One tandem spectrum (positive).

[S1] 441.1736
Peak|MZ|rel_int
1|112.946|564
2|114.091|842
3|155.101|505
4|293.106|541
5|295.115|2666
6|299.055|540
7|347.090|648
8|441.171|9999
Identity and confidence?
Fragments with one fitting formula: 114.091 C6H12NO+. RT 2.0 min.

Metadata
Organism: Euphorbiaceae
Instrument: Q-Exactive Plus
Preparation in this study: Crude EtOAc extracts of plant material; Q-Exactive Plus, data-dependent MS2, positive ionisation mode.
Material: plant crude extract
Setting: New Caledonia
Extract: ethyl acetate
Method: Q-Exactive Plus, ddMS2, positive mode
Data set: New Caledonian Euphorbiaceae part1
